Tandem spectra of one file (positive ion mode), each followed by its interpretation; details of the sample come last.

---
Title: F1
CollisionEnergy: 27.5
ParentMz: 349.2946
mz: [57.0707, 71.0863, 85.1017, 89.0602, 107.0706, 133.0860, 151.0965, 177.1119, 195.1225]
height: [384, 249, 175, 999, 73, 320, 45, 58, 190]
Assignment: Likely 2-[2-[2-(2-undecoxyethoxy)ethoxy]ethoxy]ethanol, CCCCCCCCCCCOCCOCCOCCOCCO or a close isomer (C19H40O5, [M+H]+). Likely class: Organooxygen compounds.
Fragment ions: 195.1225 C8H19O5+ | 151.0965 C6H15O4+ | 107.0706 C4H11O3+ | 85.1017 C6H13+ | 71.0863 C5H11+ | 57.0707 C4H9+
Possible structures for C19H40O5 [M+H]+ (probability): 2-[2-[2-(2-undecoxyethoxy)ethoxy]ethoxy]ethanol, CCCCCCCCCCCOCCOCCOCCOCCO: 0.72 | not listed: 0.28

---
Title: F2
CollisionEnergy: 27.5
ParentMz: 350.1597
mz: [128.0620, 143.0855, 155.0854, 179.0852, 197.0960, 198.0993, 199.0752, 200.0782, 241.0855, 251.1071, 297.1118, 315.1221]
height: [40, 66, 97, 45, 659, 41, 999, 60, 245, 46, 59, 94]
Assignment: Tentative composition C18H24NO6+.
Fragment ions: 315.1221 C18H19O5+ | 297.1118 C18H17O4+ | 251.1071 C17H15O2+ | 241.0855 C15H13O3+ | 199.0752 C13H11O2+ | 197.0960 C14H13O+ | 179.0852 C14H11+ | 155.0854 C12H11+ | 143.0855 C11H11+

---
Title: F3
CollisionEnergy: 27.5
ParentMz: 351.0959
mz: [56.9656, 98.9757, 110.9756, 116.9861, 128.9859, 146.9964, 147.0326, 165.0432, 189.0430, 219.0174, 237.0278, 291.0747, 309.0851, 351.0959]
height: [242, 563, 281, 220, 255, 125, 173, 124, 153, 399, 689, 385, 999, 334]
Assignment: Reads as calcium adduct ion (CaC12H23O9+).

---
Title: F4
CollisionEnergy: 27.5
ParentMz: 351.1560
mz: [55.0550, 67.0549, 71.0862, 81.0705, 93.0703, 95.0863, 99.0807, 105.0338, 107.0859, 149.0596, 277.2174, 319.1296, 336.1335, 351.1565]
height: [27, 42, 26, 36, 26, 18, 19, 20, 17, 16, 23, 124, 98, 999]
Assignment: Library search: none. Tentative formulas, best first: C18H27N2OS2+, score 0.09. Losses from the precursor: CH4O to 319.1296. Fragments with one fitting formula: 107.0859 C8H11+, 99.0807 C6H11O+, 93.0703 C7H9+, 81.0705 C6H9+.

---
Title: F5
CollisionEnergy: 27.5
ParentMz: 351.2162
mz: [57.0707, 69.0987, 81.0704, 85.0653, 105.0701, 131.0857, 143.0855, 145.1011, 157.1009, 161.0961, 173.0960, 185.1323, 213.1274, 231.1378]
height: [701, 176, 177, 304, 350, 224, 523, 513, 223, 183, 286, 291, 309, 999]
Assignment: Ion C20H31O5+, likely [M+H]+ of C20H30O5; structure open.
Fragment ions: 231.1378 C15H19O2+ | 185.1323 C14H17+ | 173.0960 C12H13O+ | 161.0961 C11H13O+ | 157.1009 C12H13+ | 145.1011 C11H13+ | 143.0855 C11H11+ | 131.0857 C10H11+ | 105.0701 C8H9+ | 85.0653 C5H9O+ | 81.0704 C6H9+ | 57.0707 C4H9+

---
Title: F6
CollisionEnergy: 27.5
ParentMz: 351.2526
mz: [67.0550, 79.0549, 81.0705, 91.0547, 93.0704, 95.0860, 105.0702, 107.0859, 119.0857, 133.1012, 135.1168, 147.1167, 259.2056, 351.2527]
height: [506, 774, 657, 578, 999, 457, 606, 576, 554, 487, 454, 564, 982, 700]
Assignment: Ion C21H35O4+, likely [M+H]+ of C21H34O4; structure open.
Fragment ions: 351.2527 C21H35O4+ precursor | 259.2056 C18H27O+ | 147.1167 C11H15+ | 135.1168 C10H15+ | 133.1012 C10H13+ | 119.0857 C9H11+ | 107.0859 C8H11+ | 105.0702 C8H9+ | 95.0860 C7H11+ | 93.0704 C7H9+ | 91.0547 C7H7+ | 81.0705 C6H9+ | 79.0549 C6H7+ | 67.0550 C5H7+

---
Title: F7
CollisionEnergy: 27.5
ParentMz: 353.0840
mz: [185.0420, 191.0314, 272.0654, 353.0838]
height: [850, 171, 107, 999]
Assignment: Tentative composition C14H18NaO9+.
Fragment ions: 353.0838 C14H18NaO9+ precursor | 191.0314 C8H8NaO4+ | 185.0420 C6H10NaO5+
Possible structures for C14H18O9 [M+Na]+ (probability): Cc1c(O)cc(C(=O)OC2OC(CO)C(O)C(O)C2O)cc1O: 0.20 | O=C(O)Cc1ccc(O)cc1OC1OC(CO)C(O)C(O)C1O: 0.05 | O=C(O)Cc1ccc(O)c(OC2OC(CO)C(O)C(O)C2O)c1: 0.04 | not listed: 0.71

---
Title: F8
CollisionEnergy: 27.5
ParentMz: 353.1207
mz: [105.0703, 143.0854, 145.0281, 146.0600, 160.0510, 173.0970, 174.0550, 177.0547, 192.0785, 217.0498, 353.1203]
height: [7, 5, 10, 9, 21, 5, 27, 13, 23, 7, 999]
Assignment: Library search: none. No formula scored well. Fragments with one fitting formula: 143.0854 C11H11+, 105.0703 C8H9+.

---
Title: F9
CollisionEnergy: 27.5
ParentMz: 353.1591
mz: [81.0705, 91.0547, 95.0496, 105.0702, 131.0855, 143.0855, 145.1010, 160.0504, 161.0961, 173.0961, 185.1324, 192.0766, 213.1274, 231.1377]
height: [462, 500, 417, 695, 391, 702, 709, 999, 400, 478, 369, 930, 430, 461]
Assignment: Ion C18H25O7+, likely [M+H]+ of C18H24O7; structure open.
Fragment ions: 231.1377 C15H19O2+ | 213.1274 C15H17O+ | 185.1324 C14H17+ | 173.0961 C12H13O+ | 161.0961 C11H13O+ | 145.1010 C11H13+ | 143.0855 C11H11+ | 131.0855 C10H11+ | 105.0702 C8H9+ | 95.0496 C6H7O+ | 91.0547 C7H7+ | 81.0705 C6H9+

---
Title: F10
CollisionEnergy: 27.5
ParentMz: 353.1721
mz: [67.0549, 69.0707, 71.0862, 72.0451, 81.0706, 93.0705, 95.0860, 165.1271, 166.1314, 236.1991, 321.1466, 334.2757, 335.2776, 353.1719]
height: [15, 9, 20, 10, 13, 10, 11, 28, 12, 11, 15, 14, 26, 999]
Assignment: Tentative composition C20H26NaO4+.
Fragment ions: 353.1719 C20H26NaO4+ precursor | 321.1466 C19H22NaO3+ | 165.1271 C11H17O+ | 95.0860 C7H11+ | 93.0705 C7H9+ | 81.0706 C6H9+ | 71.0862 C5H11+ | 69.0707 C5H9+ | 67.0549 C5H7+
Possible structures for C20H26O4 [M+Na]+ (probability): CCCc1cc2c(c(O)c1C(=O)O)C1C=C(C)CCC1C(C)(C)O2: 0.08 | C=CCC1=C(O)C2=C(C(=O)C1=O)C1(C)CCCC(C)(C)C1CC2O: 0.04 | not listed: 0.88

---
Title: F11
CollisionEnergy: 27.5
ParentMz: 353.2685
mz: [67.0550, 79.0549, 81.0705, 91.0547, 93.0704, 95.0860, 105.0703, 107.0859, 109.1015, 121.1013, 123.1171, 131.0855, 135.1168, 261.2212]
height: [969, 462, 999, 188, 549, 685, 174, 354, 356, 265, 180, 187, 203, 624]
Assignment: Tentatively the lipid MG 18:3 (C21H36O4, [M+H]+).
Fragment ions: 261.2212 C18H29O+ | 135.1168 C10H15+ | 131.0855 C10H11+ | 123.1171 C9H15+ | 121.1013 C9H13+ | 109.1015 C8H13+ | 107.0859 C8H11+ | 105.0703 C8H9+ | 95.0860 C7H11+ | 93.0704 C7H9+ | 91.0547 C7H7+ | 81.0705 C6H9+ | 79.0549 C6H7+ | 67.0550 C5H7+

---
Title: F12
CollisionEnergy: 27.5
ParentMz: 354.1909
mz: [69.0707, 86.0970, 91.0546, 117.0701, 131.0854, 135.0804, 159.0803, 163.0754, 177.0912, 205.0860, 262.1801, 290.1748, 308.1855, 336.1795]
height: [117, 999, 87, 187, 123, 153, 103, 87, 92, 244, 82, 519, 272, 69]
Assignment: Tentatively CCC(C)C(NC(=O)CC1CCC(=O)C1CC=CCC(=O)O)C(=O)O or a related isomer (C18H27NO6, [M+H]+). Likely class: Carboxylic acids and derivatives.
Fragment ions: 308.1855 C17H26NO4+ | 290.1748 C17H24NO3+ | 262.1801 C16H24NO2+ | 205.0860 C12H13O3+ | 177.0912 C11H13O2+ | 163.0754 C10H11O2+ | 159.0803 C11H11O+ | 135.0804 C9H11O+ | 131.0854 C10H11+ | 117.0701 C9H9+ | 91.0546 C7H7+ | 86.0970 C5H12N+ | 69.0707 C5H9+
Possible structures for C18H27NO6 [M+H]+ (probability): CCC(C)C(NC(=O)CC1CCC(=O)C1CC=CCC(=O)O)C(=O)O: 0.38 | not listed: 0.62

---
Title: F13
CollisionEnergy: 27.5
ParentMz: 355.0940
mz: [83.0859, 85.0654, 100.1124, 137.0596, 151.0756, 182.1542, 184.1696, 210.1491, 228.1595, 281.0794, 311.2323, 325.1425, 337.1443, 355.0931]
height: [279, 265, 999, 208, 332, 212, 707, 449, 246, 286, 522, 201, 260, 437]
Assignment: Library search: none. No formula scored well. Fragments with one fitting formula: 151.0756 C9H11O2+, 100.1124 C6H14N+, 85.0654 C5H9O+, 83.0859 C6H11+.

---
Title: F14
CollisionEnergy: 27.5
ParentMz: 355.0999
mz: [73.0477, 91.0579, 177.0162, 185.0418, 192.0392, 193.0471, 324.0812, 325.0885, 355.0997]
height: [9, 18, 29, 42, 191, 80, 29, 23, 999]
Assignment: Tentatively Leonuriside A, COc1cc(O)cc(OC)c1OC1OC(CO)C(O)C(O)C1O or a related isomer (C14H20O9, [M+Na]+). Likely class: Organooxygen compounds.
Fragment ions: 355.0997 C14H20NaO9+ precursor | 324.0812 C13H17NaO8+• | 193.0471 C8H10NaO4+ | 192.0392 C8H9NaO4+• | 185.0418 C6H10NaO5+ | 177.0162 C7H6NaO4+
Possible structures for C14H20O9 [M+Na]+ (probability): Leonuriside A, COc1cc(O)cc(OC)c1OC1OC(CO)C(O)C(O)C1O: 0.32 | Koaburaside, COc1cc(OC2OC(CO)C(O)C(O)C2O)cc(OC)c1O: 0.16 | not listed: 0.52

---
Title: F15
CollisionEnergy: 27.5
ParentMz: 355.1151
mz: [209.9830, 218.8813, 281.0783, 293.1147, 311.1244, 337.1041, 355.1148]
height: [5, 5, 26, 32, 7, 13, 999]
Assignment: Tentative composition C18H20NaO6+.
Fragment ions: 355.1148 C18H20NaO6+ precursor | 337.1041 C18H18NaO5+ | 293.1147 C17H18NaO3+ | 281.0783 C15H14NaO4+

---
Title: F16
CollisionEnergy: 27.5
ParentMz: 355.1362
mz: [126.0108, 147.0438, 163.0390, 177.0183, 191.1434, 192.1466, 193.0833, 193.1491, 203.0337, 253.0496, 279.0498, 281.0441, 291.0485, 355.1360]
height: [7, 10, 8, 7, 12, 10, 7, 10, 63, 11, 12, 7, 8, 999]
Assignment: Reads as calcium adduct ion (CaC15H27N2O3S+).

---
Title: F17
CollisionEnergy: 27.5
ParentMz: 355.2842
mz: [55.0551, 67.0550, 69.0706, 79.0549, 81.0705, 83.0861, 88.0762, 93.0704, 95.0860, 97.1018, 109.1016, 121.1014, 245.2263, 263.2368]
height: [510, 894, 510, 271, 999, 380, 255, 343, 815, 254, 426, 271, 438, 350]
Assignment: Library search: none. No formula scored well. Fragments with one fitting formula: 121.1014 C9H13+, 109.1016 C8H13+, 97.1018 C7H13+, 95.0860 C7H11+, 93.0704 C7H9+, 88.0762 C4H10NO+, 83.0861 C6H11+.

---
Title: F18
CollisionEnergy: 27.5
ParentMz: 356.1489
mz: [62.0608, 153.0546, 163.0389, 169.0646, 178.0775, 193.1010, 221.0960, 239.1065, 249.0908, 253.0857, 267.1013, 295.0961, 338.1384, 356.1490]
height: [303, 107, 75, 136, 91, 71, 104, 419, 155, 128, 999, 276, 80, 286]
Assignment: Ion C20H22NO5+, likely [M+H]+ of C20H21NO5; structure open.
Fragment ions: 356.1490 C20H22NO5+ precursor | 338.1384 C20H20NO4+ | 295.0961 C18H15O4+ | 267.1013 C17H15O3+ | 253.0857 C16H13O3+ | 249.0908 C17H13O2+ | 239.1065 C16H15O2+ | 221.0960 C16H13O+ | 193.1010 C15H13+ | 169.0646 C12H9O+ | 163.0389 C9H7O3+ | 153.0546 C8H9O3+ | 62.0608 C2H8NO+

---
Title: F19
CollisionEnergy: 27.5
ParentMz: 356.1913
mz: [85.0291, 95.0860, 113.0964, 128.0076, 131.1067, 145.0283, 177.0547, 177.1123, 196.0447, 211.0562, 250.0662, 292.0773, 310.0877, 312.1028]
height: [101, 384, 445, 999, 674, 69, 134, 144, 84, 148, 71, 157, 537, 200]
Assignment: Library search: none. No formula scored well. Fragments with one fitting formula: 131.1067 C7H15O2+, 113.0964 C7H13O+, 95.0860 C7H11+.

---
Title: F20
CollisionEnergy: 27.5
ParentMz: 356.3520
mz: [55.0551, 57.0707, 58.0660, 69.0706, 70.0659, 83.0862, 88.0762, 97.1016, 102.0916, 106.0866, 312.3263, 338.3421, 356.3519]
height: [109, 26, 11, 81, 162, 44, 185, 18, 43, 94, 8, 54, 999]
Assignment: Likely n-oleyldiethanolamine, CCCCCCCCC=CCCCCCCCCN(CCO)CCO or a close isomer (C22H45NO2, [M+H]+).
Fragment ions: 356.3519 C22H46NO2+ precursor | 338.3421 C22H44NO+ | 312.3263 C20H42NO+ | 106.0866 C4H12NO2+ | 102.0916 C5H12NO+ | 97.1016 C7H13+ | 88.0762 C4H10NO+ | 83.0862 C6H11+ | 70.0659 C4H8N+ | 69.0706 C5H9+ | 58.0660 C3H8N+ | 57.0707 C4H9+ | 55.0551 C4H7+
Possible structures for C22H45NO2 [M+H]+ (probability): n-oleyldiethanolamine, CCCCCCCCC=CCCCCCCCCN(CCO)CCO: 0.72 | not listed: 0.28

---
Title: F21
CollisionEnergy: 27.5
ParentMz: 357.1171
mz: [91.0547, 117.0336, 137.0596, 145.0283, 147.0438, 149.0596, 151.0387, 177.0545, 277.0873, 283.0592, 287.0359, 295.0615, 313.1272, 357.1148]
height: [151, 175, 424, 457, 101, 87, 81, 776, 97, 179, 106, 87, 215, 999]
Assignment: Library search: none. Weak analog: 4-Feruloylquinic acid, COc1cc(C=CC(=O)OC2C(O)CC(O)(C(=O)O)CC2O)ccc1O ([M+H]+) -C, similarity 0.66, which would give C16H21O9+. No formula scored well. Losses from the precursor: CO2 to 313.1272, C6H12O6 to 177.0545. Fragments with one fitting formula: 151.0387 C8H7O3+, 91.0547 C7H7+.

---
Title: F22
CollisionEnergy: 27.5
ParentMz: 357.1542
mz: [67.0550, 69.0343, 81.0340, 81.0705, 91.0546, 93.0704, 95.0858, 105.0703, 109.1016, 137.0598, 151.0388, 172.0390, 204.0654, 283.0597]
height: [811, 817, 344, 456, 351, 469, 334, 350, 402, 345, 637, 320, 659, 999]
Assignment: Tentative composition C17H25O8+.
Fragment ions: 151.0388 C8H7O3+ | 137.0598 C8H9O2+ | 109.1016 C8H13+ | 105.0703 C8H9+ | 95.0858 C7H11+ | 93.0704 C7H9+ | 91.0546 C7H7+ | 81.0705 C6H9+ | 81.0340 C5H5O+ | 69.0343 C4H5O+ | 67.0550 C5H7+

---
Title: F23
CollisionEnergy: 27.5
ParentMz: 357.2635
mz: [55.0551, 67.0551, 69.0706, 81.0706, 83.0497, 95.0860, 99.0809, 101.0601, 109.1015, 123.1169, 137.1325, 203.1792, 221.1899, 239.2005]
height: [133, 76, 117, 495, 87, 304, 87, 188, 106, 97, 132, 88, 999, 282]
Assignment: Ion C20H37O5+, likely [M+H]+ of C20H36O5; structure open.
Fragment ions: 239.2005 C15H27O2+ | 221.1899 C15H25O+ | 137.1325 C10H17+ | 123.1169 C9H15+ | 109.1015 C8H13+ | 101.0601 C5H9O2+ | 99.0809 C6H11O+ | 95.0860 C7H11+ | 83.0497 C5H7O+ | 81.0706 C6H9+ | 69.0706 C5H9+ | 67.0551 C5H7+ | 55.0551 C4H7+

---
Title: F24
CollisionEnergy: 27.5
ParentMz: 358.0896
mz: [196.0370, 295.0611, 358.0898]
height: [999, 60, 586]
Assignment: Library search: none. No formula scored well. Losses from the precursor: C6H10O5 to 196.0370.

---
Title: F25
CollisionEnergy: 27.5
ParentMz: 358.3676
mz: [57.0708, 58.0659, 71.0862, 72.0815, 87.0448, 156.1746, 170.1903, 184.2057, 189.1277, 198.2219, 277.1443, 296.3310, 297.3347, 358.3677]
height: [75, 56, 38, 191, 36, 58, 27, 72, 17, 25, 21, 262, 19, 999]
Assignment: Ion C22H48NO2+, likely [M+H]+ of C22H47NO2; structure open. Likely class: Organonitrogen compounds.
Fragment ions: 358.3677 C22H48NO2+ precursor | 296.3310 C20H42N+ | 198.2219 C13H28N+ | 184.2057 C12H26N+ | 170.1903 C11H24N+ | 156.1746 C10H22N+ | 87.0448 C4H7O2+ | 72.0815 C4H10N+ | 71.0862 C5H11+ | 58.0659 C3H8N+ | 57.0708 C4H9+
Possible structures for C22H47NO2 [M+H]+ (probability): CCCCCCCCCCN(CCCCCCCC)CCOCCO (in silico): 0.12 | not listed: 0.88

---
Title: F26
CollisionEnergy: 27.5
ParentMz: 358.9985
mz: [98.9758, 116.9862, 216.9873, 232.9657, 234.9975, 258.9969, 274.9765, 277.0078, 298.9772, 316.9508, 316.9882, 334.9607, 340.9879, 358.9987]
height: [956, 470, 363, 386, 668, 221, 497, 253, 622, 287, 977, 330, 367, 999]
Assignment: Reads as inorganic or metal-containing ion.

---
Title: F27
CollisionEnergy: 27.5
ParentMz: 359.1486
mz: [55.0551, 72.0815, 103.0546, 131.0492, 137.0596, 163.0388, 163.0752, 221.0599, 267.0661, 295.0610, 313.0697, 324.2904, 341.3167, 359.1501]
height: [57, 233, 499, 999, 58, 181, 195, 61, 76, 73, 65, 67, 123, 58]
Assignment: Ion C20H23O6+, likely [M+H]+ of C20H22O6; structure open.
Fragment ions: 359.1501 C20H23O6+ precursor | 163.0752 C10H11O2+ | 163.0388 C9H7O3+ | 137.0596 C8H9O2+ | 131.0492 C9H7O+ | 103.0546 C8H7+ | 55.0551 C4H7+

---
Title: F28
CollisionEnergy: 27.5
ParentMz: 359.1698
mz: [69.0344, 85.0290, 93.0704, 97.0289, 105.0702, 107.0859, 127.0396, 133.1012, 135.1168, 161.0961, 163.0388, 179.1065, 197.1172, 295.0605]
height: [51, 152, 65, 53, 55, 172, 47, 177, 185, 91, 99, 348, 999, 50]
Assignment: Tentatively CC1(C)CC(OC2OC(CO)C(O)C(O)C2O)CC2(C)OC(=O)C=C12 or a related isomer (C17H26O8, [M+H]+). Likely class: Organooxygen compounds.
Fragment ions: 197.1172 C11H17O3+ | 179.1065 C11H15O2+ | 163.0388 C9H7O3+ | 161.0961 C11H13O+ | 135.1168 C10H15+ | 133.1012 C10H13+ | 127.0396 C6H7O3+ | 107.0859 C8H11+ | 105.0702 C8H9+ | 97.0289 C5H5O2+ | 93.0704 C7H9+ | 85.0290 C4H5O2+ | 69.0344 C4H5O+
Possible structures for C17H26O8 [M+H]+ (probability): CC1(C)CC(OC2OC(CO)C(O)C(O)C2O)CC2(C)OC(=O)C=C12: 0.59 | not listed: 0.41

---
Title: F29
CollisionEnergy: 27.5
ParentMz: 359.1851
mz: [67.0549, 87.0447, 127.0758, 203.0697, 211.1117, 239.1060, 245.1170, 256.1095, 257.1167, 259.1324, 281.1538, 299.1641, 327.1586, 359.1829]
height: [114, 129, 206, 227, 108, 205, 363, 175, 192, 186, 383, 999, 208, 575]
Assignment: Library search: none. Tentative formulas, best first: C21H27O5+, score 0.81. If C21H27O5+: assigned ions: 327.1586 C20H23O4+, 299.1641 C19H23O3+, 281.1538 C19H21O2+, 259.1324 C16H19O3+, 257.1167 C16H17O3+, 245.1170 C15H17O3+, 239.1060 C16H15O2+, 211.1117 C15H15O+, 203.0697 C12H11O3+, 127.0758 C7H11O2+, 87.0447 C4H7O2+, 67.0549 C5H7+. Losses from the precursor: CH4O to 327.1586, C2H4O2 to 299.1641.
